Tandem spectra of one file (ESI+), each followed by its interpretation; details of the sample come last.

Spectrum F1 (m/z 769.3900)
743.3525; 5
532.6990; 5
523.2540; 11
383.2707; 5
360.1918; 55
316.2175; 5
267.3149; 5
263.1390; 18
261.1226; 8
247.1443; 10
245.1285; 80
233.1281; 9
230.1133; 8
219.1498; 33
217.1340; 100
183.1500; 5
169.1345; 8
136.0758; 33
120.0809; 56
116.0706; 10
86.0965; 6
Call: Fragments with one fitting formula: 169.1345 C9H17N2O+, 120.0809 C8H10N+, 116.0706 C5H10NO2+, 86.0965 C5H12N+. Eluted at 3.2 min.

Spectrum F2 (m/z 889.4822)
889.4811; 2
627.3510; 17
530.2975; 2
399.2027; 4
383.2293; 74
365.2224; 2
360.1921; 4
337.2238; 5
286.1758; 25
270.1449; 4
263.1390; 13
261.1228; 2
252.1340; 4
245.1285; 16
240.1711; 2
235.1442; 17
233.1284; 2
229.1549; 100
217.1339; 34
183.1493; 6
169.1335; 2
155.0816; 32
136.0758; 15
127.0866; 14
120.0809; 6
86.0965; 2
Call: [M+H]+ of C46H64N8O10; a weak lead is CCC(C)C(NC(=O)C1CCCN1C(=O)CNC(=O)C1CCCN1C(=O)C(Cc1ccccc1)NC(=O)C1CCCN1C(=O)C(Cc1ccc(O)cc1)NC(=O)C(N)C(C)C)C(=O)O or something close to it. (p = 0.51). Eluted at 3.1 min.
Peak formulas, by exact mass: 120.0809 C8H10N+; 127.0866 C6H11N2O+; 136.0758 C8H10NO+; 155.0816 C7H11N2O2+; 183.1493 C10H19N2O+; 217.1339 C13H17N2O+; 229.1549 C11H21N2O3+; 235.1442 C13H19N2O2+; 245.1285 C14H17N2O2+; 252.1340 C12H18N3O3+; 263.1390 C14H19N2O3+; 286.1758 C13H24N3O4+; 889.4811 precursor
Candidates for C46H64N8O10 [M+H]+, with the chance of each: CCC(C)C(NC(=O)C1CCCN1C(=O)CNC(=O)C1CCCN1C(=O)C(Cc1ccccc1)NC(=O)C1CCCN1C(=O)C(Cc1ccc(O)cc1)NC(=O)C(N)C(C)C)C(=O)O 37%; CCC(C)C(NC(=O)C1CCCN1C(=O)CNC(=O)C1CCCN1C(=O)C(Cc1ccccc1)NC(=O)C1CCCN1C(=O)C(NC(=O)C(N)Cc1ccc(O)cc1)C(C)C)C(=O)O (in silico) 3%; none of these 60%

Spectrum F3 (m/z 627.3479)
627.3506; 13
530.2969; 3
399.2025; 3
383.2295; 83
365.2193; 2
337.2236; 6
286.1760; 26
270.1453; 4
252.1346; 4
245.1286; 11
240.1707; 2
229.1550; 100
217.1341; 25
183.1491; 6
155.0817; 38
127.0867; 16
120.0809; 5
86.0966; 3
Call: Likely Isoleucine, L-prolyl-phenylalanyl-prolylglycyl-prolyl-, CCC(C)C(NC(=O)C1CCCN1C(=O)CNC(=O)C1CCCN1C(=O)C(Cc1ccccc1)NC(=O)C1CCCN1)C(=O)O or a close isomer (C32H46N6O7, [M+H]+). (p = 0.72). Eluted at 3.1 min.
Peak formulas, by exact mass: 120.0809 C8H10N+; 127.0867 C6H11N2O+; 155.0817 C7H11N2O2+; 183.1491 C10H19N2O+; 217.1341 C13H17N2O+; 229.1550 C11H21N2O3+; 245.1286 C14H17N2O2+; 270.1453 C12H20N3O4+; 286.1760 C13H24N3O4+; 383.2295 C18H31N4O5+; 627.3506 precursor
Candidates for C32H46N6O7 [M+H]+, with the chance of each: Isoleucine, L-prolyl-phenylalanyl-prolylglycyl-prolyl-, CCC(C)C(NC(=O)C1CCCN1C(=O)CNC(=O)C1CCCN1C(=O)C(Cc1ccccc1)NC(=O)C1CCCN1)C(=O)O 72%; CC(C)CC(NC(=O)C1CCCN1C(=O)CNC(=O)C1CCCN1C(=O)C(Cc1ccccc1)NC(=O)C1CCCN1)C(=O)O (in silico) 3%; none of these 25%

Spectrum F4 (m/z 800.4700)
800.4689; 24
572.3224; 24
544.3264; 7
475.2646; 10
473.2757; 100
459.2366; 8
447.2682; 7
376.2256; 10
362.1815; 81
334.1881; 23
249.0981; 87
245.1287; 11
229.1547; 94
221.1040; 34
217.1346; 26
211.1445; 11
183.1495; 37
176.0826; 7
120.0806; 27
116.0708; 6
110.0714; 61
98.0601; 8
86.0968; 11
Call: Best ion formula, uncertain: C39H62N9O9+. (p = 0.54). Eluted at 3.2 min.
Peak formulas, by exact mass: 86.0968 C5H12N+; 98.0601 C5H8NO+; 110.0714 C5H8N3+; 116.0708 C5H10NO2+; 120.0806 C8H10N+; 176.0826 C9H10N3O+; 183.1495 C10H19N2O+; 211.1445 C11H19N2O2+; 217.1346 C13H17N2O+; 221.1040 C10H13N4O2+; 229.1547 C11H21N2O3+; 245.1287 C14H17N2O2+; 800.4689 precursor

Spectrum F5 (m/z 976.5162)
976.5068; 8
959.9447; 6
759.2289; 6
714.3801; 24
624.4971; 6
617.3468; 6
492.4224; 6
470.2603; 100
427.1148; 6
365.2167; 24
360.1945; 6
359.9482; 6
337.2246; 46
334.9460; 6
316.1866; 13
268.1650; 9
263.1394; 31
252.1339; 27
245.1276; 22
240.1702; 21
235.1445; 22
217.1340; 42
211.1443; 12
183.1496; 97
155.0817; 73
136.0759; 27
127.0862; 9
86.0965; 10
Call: Best ion formula, uncertain: C49H70N9O12+. (p = 0.59). Eluted at 2.9 min.
Peak formulas, by exact mass: 86.0965 C5H12N+; 127.0862 C6H11N2O+; 136.0759 C8H10NO+; 155.0817 C7H11N2O2+; 183.1496 C10H19N2O+; 211.1443 C11H19N2O2+; 217.1340 C13H17N2O+; 235.1445 C13H19N2O2+; 240.1702 C12H22N3O2+; 252.1339 C12H18N3O3+; 263.1394 C14H19N2O3+; 268.1650 C13H22N3O3+; 337.2246 C17H29N4O3+; 976.5068 precursor

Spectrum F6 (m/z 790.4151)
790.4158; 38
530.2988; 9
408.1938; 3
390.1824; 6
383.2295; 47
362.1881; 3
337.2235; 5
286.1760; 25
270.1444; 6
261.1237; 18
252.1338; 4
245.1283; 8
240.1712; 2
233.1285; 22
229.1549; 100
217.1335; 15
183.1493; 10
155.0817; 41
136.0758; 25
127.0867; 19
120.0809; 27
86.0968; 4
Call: Likely CCC(C)C(NC(=O)C1CCCN1C(=O)CNC(=O)C1CCCN1C(=O)C(Cc1ccccc1)NC(=O)C1CCCN1C(=O)C(N)Cc1ccc(O)cc1)C(=O)O or a close isomer (C41H55N7O9, [M+H]+). (p = 0.72). Eluted at 3.0 min.
Peak formulas, by exact mass: 120.0809 C8H10N+; 127.0867 C6H11N2O+; 136.0758 C8H10NO+; 155.0817 C7H11N2O2+; 183.1493 C10H19N2O+; 217.1335 C13H17N2O+; 229.1549 C11H21N2O3+; 233.1285 C13H17N2O2+; 245.1283 C14H17N2O2+; 261.1237 C14H17N2O3+; 270.1444 C12H20N3O4+; 286.1760 C13H24N3O4+; 390.1824 C23H24N3O3+; 530.2988 C27H40N5O6+; 790.4158 precursor
Candidates for C41H55N7O9 [M+H]+, with the chance of each: CCC(C)C(NC(=O)C1CCCN1C(=O)CNC(=O)C1CCCN1C(=O)C(Cc1ccccc1)NC(=O)C1CCCN1C(=O)C(N)Cc1ccc(O)cc1)C(=O)O 72%; none of these 28%

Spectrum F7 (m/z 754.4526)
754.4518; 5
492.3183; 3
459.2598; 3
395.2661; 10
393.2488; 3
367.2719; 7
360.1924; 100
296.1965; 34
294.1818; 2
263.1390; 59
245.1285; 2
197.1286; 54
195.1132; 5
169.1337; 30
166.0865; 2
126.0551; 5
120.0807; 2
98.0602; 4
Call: C39H60N7O8+; most likely C39H59N7O8 as [M+H]+. No structure assigned. (p = 0.88). Eluted at 3.0 min.
Peak formulas, by exact mass: 98.0602 C5H8NO+; 126.0551 C6H8NO2+; 169.1337 C9H17N2O+; 195.1132 C10H15N2O2+; 197.1286 C10H17N2O2+; 263.1390 C14H19N2O3+; 296.1965 C15H26N3O3+; 367.2719 C19H35N4O3+; 754.4518 precursor
Candidates for C39H59N7O8 [M+H]+, with the chance of each: CC(C)C(N)C(=O)N1CCCC1C(=O)NC(C(=O)NC(C(=O)N1CCCC1C(=O)N1CCCC1C(=O)NC(Cc1ccccc1)C(=O)O)C(C)C)C(C)C (in silico) 12%; none of these 88%

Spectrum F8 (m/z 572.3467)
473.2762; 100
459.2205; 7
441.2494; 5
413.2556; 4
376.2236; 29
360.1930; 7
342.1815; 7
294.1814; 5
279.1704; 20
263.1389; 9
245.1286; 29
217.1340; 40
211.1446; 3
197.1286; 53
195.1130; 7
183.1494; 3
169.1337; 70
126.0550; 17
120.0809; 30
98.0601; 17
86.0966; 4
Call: [M+H]+ of C30H45N5O6; a weak lead is CC(C)CC(NC(=O)C(Cc1ccccc1)NC(=O)C1CCCN1C(=O)C1CCCN1C(=O)C(N)C(C)C)C(=O)O or something close to it. (p = 0.57). Eluted at 2.9 min.
Peak formulas, by exact mass: 98.0601 C5H8NO+; 120.0809 C8H10N+; 126.0550 C6H8NO2+; 169.1337 C9H17N2O+; 195.1130 C10H15N2O2+; 197.1286 C10H17N2O2+; 217.1340 C13H17N2O+; 245.1286 C14H17N2O2+; 263.1389 C14H19N2O3+; 279.1704 C15H23N2O3+; 294.1814 C15H24N3O3+; 342.1815 C19H24N3O3+; 360.1930 C19H26N3O4+; 376.2236 C20H30N3O4+; 441.2494 C24H33N4O4+; 473.2762 C25H37N4O5+ loss of C5H9NO
Candidates for C30H45N5O6 [M+H]+, with the chance of each: CC(C)CC(NC(=O)C(Cc1ccccc1)NC(=O)C1CCCN1C(=O)C1CCCN1C(=O)C(N)C(C)C)C(=O)O 57%; CCC(C)C(NC(=O)C(Cc1ccccc1)NC(=O)C1CCCN1C(=O)C1CCCN1C(=O)C(N)C(C)C)C(=O)O (in silico) 5%; none of these 38%

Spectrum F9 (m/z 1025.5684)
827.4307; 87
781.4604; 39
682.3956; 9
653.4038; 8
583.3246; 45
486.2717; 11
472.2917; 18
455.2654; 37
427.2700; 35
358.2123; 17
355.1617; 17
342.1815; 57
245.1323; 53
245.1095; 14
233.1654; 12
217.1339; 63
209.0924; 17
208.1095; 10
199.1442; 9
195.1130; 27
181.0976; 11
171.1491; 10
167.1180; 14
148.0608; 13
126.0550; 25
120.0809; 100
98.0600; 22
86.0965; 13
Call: Best ion formula, uncertain: C50H77N10O13+. (p = 0.53). Eluted at 2.9 min.
Peak formulas, by exact mass: 86.0965 C5H12N+; 98.0600 C5H8NO+; 120.0809 C8H10N+; 126.0550 C6H8NO2+; 148.0608 C5H10NO4+; 167.1180 C9H15N2O+; 171.1491 C9H19N2O+; 181.0976 C9H13N2O2+; 195.1130 C10H15N2O2+; 199.1442 C10H19N2O2+; 209.0924 C10H13N2O3+; 217.1339 C13H17N2O+; 233.1654 C14H21N2O+; 342.1815 C19H24N3O3+; 358.2123 C20H28N3O3+

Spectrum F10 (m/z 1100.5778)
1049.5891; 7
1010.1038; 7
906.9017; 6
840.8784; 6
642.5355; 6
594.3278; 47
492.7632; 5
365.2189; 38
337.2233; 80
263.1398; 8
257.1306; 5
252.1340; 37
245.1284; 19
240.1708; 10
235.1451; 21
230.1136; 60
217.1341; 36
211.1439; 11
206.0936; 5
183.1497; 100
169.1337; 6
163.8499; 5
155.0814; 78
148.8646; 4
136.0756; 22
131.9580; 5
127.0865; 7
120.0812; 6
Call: [M+H]+ of C55H77N11O13; a weak lead is CCC(C)C(NC(=O)C1CCCN1C(=O)CNC(=O)C1CCCN1C(=O)C(Cc1ccccc1)NC(=O)C1CCCN1C(=O)C(Cc1ccc(O)cc1)NC(=O)C(N)C(C)C)C(=O)N1CCCC1C(=O)NC(CC(N)=O)C(=O)O or something close to it. (p = 0.51). Eluted at 2.9 min.
Peak formulas, by exact mass: 120.0812 C8H10N+; 127.0865 C6H11N2O+; 136.0756 C8H10NO+; 155.0814 C7H11N2O2+; 169.1337 C9H17N2O+; 183.1497 C10H19N2O+; 206.0936 C10H12N3O2+; 211.1439 C11H19N2O2+; 217.1341 C13H17N2O+; 230.1136 C9H16N3O4+; 235.1451 C13H19N2O2+; 240.1708 C12H22N3O2+; 245.1284 C14H17N2O2+; 252.1340 C12H18N3O3+; 263.1398 C14H19N2O3+
Candidates for C55H77N11O13 [M+H]+, with the chance of each: CCC(C)C(NC(=O)C1CCCN1C(=O)CNC(=O)C1CCCN1C(=O)C(Cc1ccccc1)NC(=O)C1CCCN1C(=O)C(Cc1ccc(O)cc1)NC(=O)C(N)C(C)C)C(=O)N1CCCC1C(=O)NC(CC(N)=O)C(=O)O 20%; none of these 80%

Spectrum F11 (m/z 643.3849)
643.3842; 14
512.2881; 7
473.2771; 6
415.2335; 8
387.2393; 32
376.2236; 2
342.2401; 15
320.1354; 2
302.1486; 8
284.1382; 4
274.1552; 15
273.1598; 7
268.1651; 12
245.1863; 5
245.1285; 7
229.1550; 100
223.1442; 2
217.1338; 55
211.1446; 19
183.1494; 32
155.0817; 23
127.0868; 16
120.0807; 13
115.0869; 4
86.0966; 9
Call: [M+H]+ of C33H50N6O7; a weak lead is CCC(C)C(NC(=O)C1CCCN1C(=O)C(Cc1ccccc1)NC(=O)C1CCCN1C(=O)CN)C(=O)NC(CC(C)C)C(=O)O or something close to it. Class: Polypeptides. (p = 0.51). Eluted at 3.1 min.
Peak formulas, by exact mass: 86.0966 C5H12N+; 115.0869 C5H11N2O+; 120.0807 C8H10N+; 127.0868 C6H11N2O+; 155.0817 C7H11N2O2+; 183.1494 C10H19N2O+; 211.1446 C11H19N2O2+; 217.1338 C13H17N2O+; 229.1550 C11H21N2O3+; 245.1285 C14H17N2O2+; 245.1863 C12H25N2O3+; 268.1651 C13H22N3O3+; 273.1598 C16H21N2O2+; 274.1552 C15H20N3O2+; 342.2401 C17H32N3O4+; 415.2335 C22H31N4O4+; 473.2771 C25H37N4O5+; 512.2881 C27H38N5O5+; 643.3842 precursor

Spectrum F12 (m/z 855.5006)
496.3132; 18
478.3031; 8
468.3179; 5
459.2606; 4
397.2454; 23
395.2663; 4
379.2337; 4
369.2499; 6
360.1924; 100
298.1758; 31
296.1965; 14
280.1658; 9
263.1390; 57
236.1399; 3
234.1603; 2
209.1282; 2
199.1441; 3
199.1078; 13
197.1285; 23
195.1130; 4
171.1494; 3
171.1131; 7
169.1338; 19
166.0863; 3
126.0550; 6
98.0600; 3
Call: [M+H]+ of C43H66N8O10; a weak lead is CC(C)C(NC(=O)C(NC(=O)C1CCCN1C(=O)C(N)C(C)O)C(C)C)C(=O)NC(C(=O)N1CCCC1C(=O)N1CCCC1C(=O)NC(Cc1ccccc1)C(=O)O)C(C)C or something close to it. (p = 0.64). Eluted at 3.0 min.
Peak formulas, by exact mass: 126.0550 C6H8NO2+; 169.1338 C9H17N2O+; 171.1131 C8H15N2O2+; 197.1285 C10H17N2O2+; 199.1078 C9H15N2O3+; 263.1390 C14H19N2O3+; 280.1658 C14H22N3O3+; 296.1965 C15H26N3O3+; 298.1758 C14H24N3O4+
Candidates for C43H66N8O10 [M+H]+, with the chance of each: CC(C)C(NC(=O)C(NC(=O)C1CCCN1C(=O)C(N)C(C)O)C(C)C)C(=O)NC(C(=O)N1CCCC1C(=O)N1CCCC1C(=O)NC(Cc1ccccc1)C(=O)O)C(C)C 64%; none of these 36%

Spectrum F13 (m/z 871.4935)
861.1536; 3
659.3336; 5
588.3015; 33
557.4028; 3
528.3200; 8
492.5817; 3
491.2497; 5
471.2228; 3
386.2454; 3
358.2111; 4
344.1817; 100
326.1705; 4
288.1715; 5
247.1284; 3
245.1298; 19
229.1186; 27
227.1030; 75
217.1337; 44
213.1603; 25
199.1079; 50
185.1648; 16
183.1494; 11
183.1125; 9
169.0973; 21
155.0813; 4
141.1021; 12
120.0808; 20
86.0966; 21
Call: C43H67N8O11+; most likely C43H66N8O11 as [M+H]+. No structure assigned. (p = 0.81). Eluted at 3.0 min.
Peak formulas, by exact mass: 86.0966 C5H12N+; 120.0808 C8H10N+; 141.1021 C7H13N2O+; 169.0973 C8H13N2O2+; 183.1125 C9H15N2O2+; 183.1494 C10H19N2O+; 185.1648 C10H21N2O+; 199.1079 C9H15N2O3+; 213.1603 C11H21N2O2+; 217.1337 C13H17N2O+; 245.1298 C14H17N2O2+; 288.1715 C16H22N3O2+; 659.3336 C27H47N8O11+

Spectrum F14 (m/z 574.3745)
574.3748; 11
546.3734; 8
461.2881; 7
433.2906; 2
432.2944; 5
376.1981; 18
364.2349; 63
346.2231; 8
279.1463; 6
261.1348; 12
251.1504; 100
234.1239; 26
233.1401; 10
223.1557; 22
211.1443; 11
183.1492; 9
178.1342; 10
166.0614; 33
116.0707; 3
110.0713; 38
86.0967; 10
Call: C29H48N7O5+; most likely C29H47N7O5 as [M+H]+. No structure assigned. Class: Carboxylic acids and derivatives. (p = 0.90). Eluted at 3.2 min.
Peak formulas, by exact mass: 86.0967 C5H12N+; 110.0713 C5H8N3+; 166.0614 C7H8N3O2+; 178.1342 C10H16N3+; 183.1492 C10H19N2O+; 211.1443 C11H19N2O2+; 223.1557 C11H19N4O+; 233.1401 C12H17N4O+; 234.1239 C12H16N3O2+; 251.1504 C12H19N4O2+; 261.1348 C13H17N4O2+; 279.1463 C13H19N4O3+; 346.2231 C18H28N5O2+; 364.2349 C18H30N5O3+; 376.1981 C18H26N5O4+; 432.2944 C18H38N7O5+; 461.2881 C23H37N6O4+; 574.3748 precursor

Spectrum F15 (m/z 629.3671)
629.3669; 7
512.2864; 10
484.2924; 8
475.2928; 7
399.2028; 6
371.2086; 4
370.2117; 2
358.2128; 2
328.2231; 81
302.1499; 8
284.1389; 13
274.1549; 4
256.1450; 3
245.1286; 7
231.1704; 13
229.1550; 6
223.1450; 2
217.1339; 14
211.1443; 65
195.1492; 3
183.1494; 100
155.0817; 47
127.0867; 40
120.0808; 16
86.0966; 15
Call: [M+H]+ of C32H48N6O7; a weak lead is CCC(C)C(NC(=O)C1CCCN1C(=O)C(Cc1ccccc1)NC(=O)C1CCCN1C(=O)CN)C(=O)NC(C(=O)O)C(C)C or something close to it. (p = 0.52). Eluted at 3.0 min.
Peak formulas, by exact mass: 86.0966 C5H12N+; 120.0808 C8H10N+; 127.0867 C6H11N2O+; 155.0817 C7H11N2O2+; 183.1494 C10H19N2O+; 211.1443 C11H19N2O2+; 217.1339 C13H17N2O+; 229.1550 C11H21N2O3+; 231.1704 C11H23N2O3+; 245.1286 C14H17N2O2+; 274.1549 C15H20N3O2+; 284.1389 C16H18N3O2+; 302.1499 C16H20N3O3+; 328.2231 C16H30N3O4+; 399.2028 C21H27N4O4+; 475.2928 C25H39N4O5+; 484.2924 C26H38N5O4+; 512.2864 C27H38N5O5+; 629.3669 precursor
Candidates for C32H48N6O7 [M+H]+, with the chance of each: CCC(C)C(NC(=O)C1CCCN1C(=O)C(Cc1ccccc1)NC(=O)C1CCCN1C(=O)CN)C(=O)NC(C(=O)O)C(C)C 42%; CC(C)CC(NC(=O)C1CCCN1C(=O)C(Cc1ccccc1)NC(=O)C1CCCN1C(=O)CN)C(=O)NC(C(=O)O)C(C)C (in silico) 7%; none of these 51%

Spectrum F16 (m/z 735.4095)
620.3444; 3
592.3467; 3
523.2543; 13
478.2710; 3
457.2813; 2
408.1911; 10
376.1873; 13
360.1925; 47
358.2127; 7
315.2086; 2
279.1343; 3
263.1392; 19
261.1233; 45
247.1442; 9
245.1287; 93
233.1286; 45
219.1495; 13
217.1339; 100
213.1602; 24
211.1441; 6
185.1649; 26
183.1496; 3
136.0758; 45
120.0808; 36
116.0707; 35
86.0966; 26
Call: [M+H]+ of C39H54N6O8; a weak lead is CC(C)CC(N)C(=O)NC(C(=O)NC(Cc1ccc(O)cc1)C(=O)N1CCCC1C(=O)NC(Cc1ccccc1)C(=O)N1CCCC1C(=O)O)C(C)C or something close to it. Class: Polypeptides. (p = 0.51). Eluted at 3.0 min.
Peak formulas, by exact mass: 86.0966 C5H12N+; 116.0707 C5H10NO2+; 120.0808 C8H10N+; 136.0758 C8H10NO+; 185.1649 C10H21N2O+; 211.1441 C11H19N2O2+; 213.1602 C11H21N2O2+; 217.1339 C13H17N2O+; 219.1495 C13H19N2O+; 233.1286 C13H17N2O2+; 245.1287 C14H17N2O2+; 247.1442 C14H19N2O2+; 261.1233 C14H17N2O3+; 263.1392 C14H19N2O3+; 358.2127 C20H28N3O3+; 360.1925 C19H26N3O4+; 376.1873 C19H26N3O5+; 408.1911 C23H26N3O4+
Candidates for C39H54N6O8 [M+H]+, with the chance of each: CC(C)CC(N)C(=O)NC(C(=O)NC(Cc1ccc(O)cc1)C(=O)N1CCCC1C(=O)NC(Cc1ccccc1)C(=O)N1CCCC1C(=O)O)C(C)C 51%; none of these 49%

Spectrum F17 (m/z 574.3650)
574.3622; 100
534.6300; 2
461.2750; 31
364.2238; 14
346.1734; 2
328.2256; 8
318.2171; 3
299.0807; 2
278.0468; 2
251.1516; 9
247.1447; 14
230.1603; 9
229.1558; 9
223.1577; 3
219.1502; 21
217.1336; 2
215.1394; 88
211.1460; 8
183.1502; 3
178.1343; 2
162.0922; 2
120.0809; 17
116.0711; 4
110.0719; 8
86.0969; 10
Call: Fragments with one fitting formula: 120.0809 C8H10N+, 86.0969 C5H12N+. Eluted at 3.1 min.

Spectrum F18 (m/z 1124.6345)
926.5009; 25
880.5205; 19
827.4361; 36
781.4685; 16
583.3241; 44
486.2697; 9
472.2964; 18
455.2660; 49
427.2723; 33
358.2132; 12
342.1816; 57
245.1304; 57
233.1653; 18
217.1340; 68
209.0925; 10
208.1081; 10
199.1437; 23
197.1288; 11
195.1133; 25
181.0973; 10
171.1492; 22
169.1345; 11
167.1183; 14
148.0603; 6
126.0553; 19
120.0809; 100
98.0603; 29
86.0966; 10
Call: Fragments with one fitting formula: 169.1345 C9H17N2O+, 167.1183 C9H15N2O+, 126.0553 C6H8NO2+, 120.0809 C8H10N+, 98.0603 C5H8NO+, 86.0966 C5H12N+. Eluted at 3.1 min.

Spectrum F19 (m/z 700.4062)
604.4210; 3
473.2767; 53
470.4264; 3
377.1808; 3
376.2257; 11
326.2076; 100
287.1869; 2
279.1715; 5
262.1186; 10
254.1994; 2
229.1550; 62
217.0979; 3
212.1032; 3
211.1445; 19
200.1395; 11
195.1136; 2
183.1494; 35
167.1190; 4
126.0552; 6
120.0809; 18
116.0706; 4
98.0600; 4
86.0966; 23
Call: Fragments with one fitting formula: 126.0552 C6H8NO2+, 120.0809 C8H10N+, 86.0966 C5H12N+. Eluted at 3.1 min.

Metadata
Species: Bacillus subtilis
Instrument: Q Exactive
Medium: LB
Study: Bacilus subtilis fungus interaction II
Keywords: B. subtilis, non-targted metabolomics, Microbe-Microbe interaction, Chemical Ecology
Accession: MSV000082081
